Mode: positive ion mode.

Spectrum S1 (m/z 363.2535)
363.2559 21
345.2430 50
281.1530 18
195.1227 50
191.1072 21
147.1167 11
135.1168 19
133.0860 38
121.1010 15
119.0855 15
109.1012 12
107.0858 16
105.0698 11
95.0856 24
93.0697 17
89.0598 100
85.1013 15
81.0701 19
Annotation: Likely formula C22H34O4 ([M+H]+, ion C22H35O4+). Observed at 10.8 min.
Fragment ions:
81.0701 C6H9+
85.1013 C6H13+
93.0697 C7H9+
95.0856 C7H11+
105.0698 C8H9+
107.0858 C8H11+
109.1012 C8H13+
119.0855 C9H11+
121.1010 C9H13+
135.1168 C10H15+
147.1167 C11H15+
191.1072 C12H15O2+
345.2430 C22H33O3+ loss of H2O
363.2559 precursor

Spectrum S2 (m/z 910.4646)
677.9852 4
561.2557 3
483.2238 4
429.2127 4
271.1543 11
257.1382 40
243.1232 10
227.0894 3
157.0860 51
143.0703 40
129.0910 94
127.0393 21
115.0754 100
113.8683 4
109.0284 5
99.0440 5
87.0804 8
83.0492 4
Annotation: Fragments with one fitting formula: 157.0860 C8H13O3+, 143.0703 C7H11O3+, 129.0910 C7H13O2+, 127.0393 C6H7O3+, 115.0754 C6H11O2+, 109.0284 C6H5O2+, 99.0440 C5H7O2+, 87.0804 C5H11O+. Observed at 10.9 min.

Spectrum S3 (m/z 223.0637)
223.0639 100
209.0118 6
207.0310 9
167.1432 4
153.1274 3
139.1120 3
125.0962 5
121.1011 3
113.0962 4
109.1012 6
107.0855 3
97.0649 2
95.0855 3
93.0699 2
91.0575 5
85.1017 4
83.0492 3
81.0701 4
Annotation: Fragments with one fitting formula: 125.0962 C8H13O+, 113.0962 C7H13O+, 107.0855 C8H11+, 97.0649 C6H9O+, 95.0855 C7H11+, 93.0699 C7H9+, 85.1017 C6H13+, 83.0492 C5H7O+, 81.0701 C6H9+. Observed at 10.9 min.

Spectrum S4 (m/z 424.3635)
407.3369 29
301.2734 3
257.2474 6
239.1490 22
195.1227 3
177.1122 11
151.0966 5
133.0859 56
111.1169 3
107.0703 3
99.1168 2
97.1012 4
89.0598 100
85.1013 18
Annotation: [M+NH4]+ of C22H46O6; a weak lead is Laureth-5, CCCCCCCCCCCCOCCOCCOCCOCCOCCO or something close to it. Likely class: Organooxygen compounds. Observed at 10.9 min.
Fragment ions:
85.1013 C6H13+
97.1012 C7H13+
151.0966 C6H15O4+
239.1490 C10H23O6+
407.3369 C22H47O6+ loss of NH3
Ranked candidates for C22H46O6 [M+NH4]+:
54% Laureth-5, CCCCCCCCCCCCOCCOCCOCCOCCOCCO
46% something else

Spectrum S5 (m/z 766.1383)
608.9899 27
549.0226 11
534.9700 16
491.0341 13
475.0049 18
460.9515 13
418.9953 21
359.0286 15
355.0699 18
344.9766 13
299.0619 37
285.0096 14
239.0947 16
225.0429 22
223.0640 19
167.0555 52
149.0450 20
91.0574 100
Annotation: Likely siloxane background ion. Observed at 11.0 min.

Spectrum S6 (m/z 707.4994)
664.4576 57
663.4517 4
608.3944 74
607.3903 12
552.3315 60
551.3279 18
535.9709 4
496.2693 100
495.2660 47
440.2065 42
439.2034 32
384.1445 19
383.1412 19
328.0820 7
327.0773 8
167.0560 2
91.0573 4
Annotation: Candidate ion formulas, none certain: C43H67N2O6+, score 0.19. Observed at 11.0 min.

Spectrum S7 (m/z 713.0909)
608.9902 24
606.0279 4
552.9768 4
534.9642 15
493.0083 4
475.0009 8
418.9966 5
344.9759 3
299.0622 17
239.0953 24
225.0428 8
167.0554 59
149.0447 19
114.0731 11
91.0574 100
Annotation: Likely siloxane background ion. Observed at 11.1 min.

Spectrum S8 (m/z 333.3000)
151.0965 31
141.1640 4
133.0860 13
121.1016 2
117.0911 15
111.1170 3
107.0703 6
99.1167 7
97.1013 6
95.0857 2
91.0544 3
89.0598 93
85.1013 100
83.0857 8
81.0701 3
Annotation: [M+H]+ of C19H40O4; a weak lead is 2-[2-(2-tridecoxyethoxy)ethoxy]ethanol, CCCCCCCCCCCCCOCCOCCOCCO or something close to it. Likely class: Organooxygen compounds. Observed at 11.1 min.
Fragment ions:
83.0857 C6H11+
85.1013 C6H13+
97.1013 C7H13+
99.1167 C7H15+
107.0703 C4H11O3+
117.0911 C6H13O2+
151.0965 C6H15O4+
Ranked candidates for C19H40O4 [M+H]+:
26% 1-[1-(1-decoxypropan-2-yloxy)propan-2-yloxy]propan-2-ol, CCCCCCCCCCOCC(C)OCC(C)OCC(C)O
11% 2-[2-(2-tridecoxyethoxy)ethoxy]ethanol, CCCCCCCCCCCCCOCCOCCOCCO
3% CC(CO)OCC(C)OCC(C)OC(C)(C)C(C)CC(C)(C)C
60% something else

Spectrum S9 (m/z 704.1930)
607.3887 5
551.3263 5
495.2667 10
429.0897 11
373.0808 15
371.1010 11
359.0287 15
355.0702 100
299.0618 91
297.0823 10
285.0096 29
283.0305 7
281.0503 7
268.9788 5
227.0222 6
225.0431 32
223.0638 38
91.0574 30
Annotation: Likely siloxane background ion. Observed at 11.2 min.

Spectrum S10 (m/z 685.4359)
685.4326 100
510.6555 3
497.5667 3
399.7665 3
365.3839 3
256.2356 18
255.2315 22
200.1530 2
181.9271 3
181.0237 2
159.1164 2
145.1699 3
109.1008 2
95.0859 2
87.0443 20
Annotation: Ion formula probably C42H63NaO4P+. This ion alone may not settle the call. Observed at 11.2 min.

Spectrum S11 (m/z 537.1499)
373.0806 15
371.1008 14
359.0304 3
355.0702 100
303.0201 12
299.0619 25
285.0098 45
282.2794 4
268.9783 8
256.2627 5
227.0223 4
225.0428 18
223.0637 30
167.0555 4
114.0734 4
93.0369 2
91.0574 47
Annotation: Likely siloxane background ion. Observed at 11.2 min.

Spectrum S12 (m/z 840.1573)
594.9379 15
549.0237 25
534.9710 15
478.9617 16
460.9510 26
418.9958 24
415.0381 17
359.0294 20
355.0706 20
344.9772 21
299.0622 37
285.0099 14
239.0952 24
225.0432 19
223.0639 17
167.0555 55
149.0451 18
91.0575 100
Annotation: Likely siloxane background ion. Observed at 11.2 min.

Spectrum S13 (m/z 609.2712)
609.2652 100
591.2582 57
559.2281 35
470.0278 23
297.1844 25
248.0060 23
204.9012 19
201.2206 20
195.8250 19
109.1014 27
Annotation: Ion formula probably C35H37N4O6+. Likely class: Tetrapyrroles and derivatives. Observed at 11.2 min.
Fragment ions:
109.1014 C8H13+
297.1844 C20H25O2+
591.2582 C35H35N4O5+ loss of H2O
609.2652 precursor

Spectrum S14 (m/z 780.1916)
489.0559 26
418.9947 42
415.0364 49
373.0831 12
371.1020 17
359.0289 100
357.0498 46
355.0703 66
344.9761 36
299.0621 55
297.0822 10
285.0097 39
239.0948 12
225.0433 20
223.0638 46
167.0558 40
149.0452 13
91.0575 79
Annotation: Likely siloxane background ion. Observed at 11.3 min.

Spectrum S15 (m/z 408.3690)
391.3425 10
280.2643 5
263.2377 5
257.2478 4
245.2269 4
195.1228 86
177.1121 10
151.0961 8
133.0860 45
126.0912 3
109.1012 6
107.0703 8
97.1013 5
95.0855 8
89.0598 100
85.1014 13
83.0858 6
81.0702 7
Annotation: [M+NH4]+ of C22H46O5; a weak lead is 2-[2-[2-(2-tetradecoxyethoxy)ethoxy]ethoxy]ethanol, CCCCCCCCCCCCCCOCCOCCOCCOCCO or something close to it. Likely class: Organooxygen compounds. Observed at 11.3 min.
Fragment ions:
81.0702 C6H9+
83.0858 C6H11+
85.1014 C6H13+
95.0855 C7H11+
97.1013 C7H13+
107.0703 C4H11O3+
109.1012 C8H13+
151.0961 C6H15O4+
195.1228 C8H19O5+
391.3425 C22H47O5+ loss of NH3
Ranked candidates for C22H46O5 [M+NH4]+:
61% 2-[2-[2-(2-tetradecoxyethoxy)ethoxy]ethoxy]ethanol, CCCCCCCCCCCCCCOCCOCCOCCOCCO
39% something else

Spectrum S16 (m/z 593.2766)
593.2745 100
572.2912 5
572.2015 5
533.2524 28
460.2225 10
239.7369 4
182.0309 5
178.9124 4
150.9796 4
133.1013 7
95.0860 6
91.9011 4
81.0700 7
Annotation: Ion formula probably C35H37N4O5+. This ion alone may not settle the call. Observed at 11.3 min.

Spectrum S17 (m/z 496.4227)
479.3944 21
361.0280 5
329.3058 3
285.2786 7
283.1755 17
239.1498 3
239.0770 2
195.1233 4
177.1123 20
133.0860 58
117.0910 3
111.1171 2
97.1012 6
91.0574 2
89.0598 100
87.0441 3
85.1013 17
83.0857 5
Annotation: [M+NH4]+ of C26H54O7; a weak lead is 3,6,9,12,15,18-Hexaoxadotriacontan-1-ol, CCCCCCCCCCCCCCOCCOCCOCCOCCOCCOCCO or something close to it. Likely class: Organooxygen compounds. Observed at 11.4 min.
Fragment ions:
83.0857 C6H11+
85.1013 C6H13+
97.1012 C7H13+
283.1755 C12H27O7+
479.3944 C26H55O7+ loss of NH3
Ranked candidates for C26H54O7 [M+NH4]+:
59% 3,6,9,12,15,18-Hexaoxadotriacontan-1-ol, CCCCCCCCCCCCCCOCCOCCOCCOCCOCCOCCO
41% something else

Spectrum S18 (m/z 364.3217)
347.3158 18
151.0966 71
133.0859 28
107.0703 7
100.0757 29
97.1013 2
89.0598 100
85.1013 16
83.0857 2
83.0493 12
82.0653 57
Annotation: Fragments with one fitting formula: 151.0966 C6H15O4+, 133.0859 C6H13O3+, 107.0703 C4H11O3+, 100.0757 C5H10NO+, 89.0598 C4H9O2+, 85.1013 C6H13+, 83.0493 C5H7O+, 82.0653 C5H8N+. Observed at 11.4 min.

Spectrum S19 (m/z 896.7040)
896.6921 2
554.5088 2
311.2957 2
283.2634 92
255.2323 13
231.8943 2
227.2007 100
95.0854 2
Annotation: [M+NH4]+ of C48H94O13; a weak lead is CCCCCCCCCCCCCCCC(=O)OCCOCCOCCOCCOCCOCCOCCOCCOCCOCCOC(=O)CCCCCCCCCCC or something close to it. Observed at 11.4 min.
Fragment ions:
227.2007 C14H27O2+
255.2323 C16H31O2+
283.2634 C18H35O2+
Ranked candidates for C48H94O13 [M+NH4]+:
59% CCCCCCCCCCCCCCCC(=O)OCCOCCOCCOCCOCCOCCOCCOCCOCCOCCOC(=O)CCCCCCCCCCC
41% something else

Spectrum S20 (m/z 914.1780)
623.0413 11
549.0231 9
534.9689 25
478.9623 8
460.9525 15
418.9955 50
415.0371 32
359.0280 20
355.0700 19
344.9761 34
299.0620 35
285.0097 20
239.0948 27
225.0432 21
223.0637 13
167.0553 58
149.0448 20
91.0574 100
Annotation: Likely siloxane background ion. Observed at 11.5 min.

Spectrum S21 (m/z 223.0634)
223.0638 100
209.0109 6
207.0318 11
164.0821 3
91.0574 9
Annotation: Likely siloxane background ion. This scan alone may not settle the call. Observed at 11.5 min.

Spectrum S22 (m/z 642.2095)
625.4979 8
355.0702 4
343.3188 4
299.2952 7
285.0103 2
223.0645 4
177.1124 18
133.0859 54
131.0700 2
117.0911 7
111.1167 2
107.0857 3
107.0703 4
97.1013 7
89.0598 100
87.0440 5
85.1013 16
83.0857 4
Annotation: Likely siloxane background ion. This scan alone may not settle the call. Observed at 11.5 min.

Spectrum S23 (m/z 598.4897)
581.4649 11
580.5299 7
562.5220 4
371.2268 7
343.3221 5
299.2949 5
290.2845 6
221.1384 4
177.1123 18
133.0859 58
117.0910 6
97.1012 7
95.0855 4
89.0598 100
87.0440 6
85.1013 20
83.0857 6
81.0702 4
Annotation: [M+NH4]+ of C31H64O9; a weak lead is CCCCCCCCCCCCCCCOCCOCCOCCOCCOCCOCCOCCOCCO or something close to it. Likely class: Organooxygen compounds. Observed at 11.6 min.
Fragment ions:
81.0702 C6H9+
83.0857 C6H11+
85.1013 C6H13+
87.0440 C4H7O2+
95.0855 C7H11+
97.1012 C7H13+
117.0910 C6H13O2+
290.2845 C20H36N+
299.2949 C19H39O2+
371.2268 C16H35O9+
Ranked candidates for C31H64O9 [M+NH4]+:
67% CCCCCCCCCCCCCCCOCCOCCOCCOCCOCCOCCOCCOCCO
33% something else

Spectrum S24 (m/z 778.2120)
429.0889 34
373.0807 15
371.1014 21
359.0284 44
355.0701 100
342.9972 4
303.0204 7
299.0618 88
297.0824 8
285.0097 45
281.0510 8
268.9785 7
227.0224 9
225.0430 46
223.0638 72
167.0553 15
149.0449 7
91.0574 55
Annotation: Likely siloxane background ion. Observed at 11.6 min.

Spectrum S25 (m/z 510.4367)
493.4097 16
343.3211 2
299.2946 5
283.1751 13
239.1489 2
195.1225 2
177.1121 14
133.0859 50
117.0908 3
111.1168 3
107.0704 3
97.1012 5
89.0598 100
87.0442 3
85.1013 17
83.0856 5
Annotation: [M+NH4]+ of C27H56O7; a weak lead is CCCCCCCCCCCCCCCOCCOCCOCCOCCOCCOCCO or something close to it. Likely class: Organooxygen compounds. Observed at 11.6 min.
Fragment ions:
83.0856 C6H11+
85.1013 C6H13+
97.1012 C7H13+
283.1751 C12H27O7+
493.4097 C27H57O7+ loss of NH3
Ranked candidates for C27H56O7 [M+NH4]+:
51% CCCCCCCCCCCCCCCOCCOCCOCCOCCOCCOCCO
49% something else

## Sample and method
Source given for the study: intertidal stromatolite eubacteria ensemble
MS platform: Q Exactive
Run details: extract: methanol (100%); setting: stromatolite barrage pool; method: C18 reverse phase, positive ESI, Q Exactive; material: pool water (dissolved organic matter); site: S1
Dataset: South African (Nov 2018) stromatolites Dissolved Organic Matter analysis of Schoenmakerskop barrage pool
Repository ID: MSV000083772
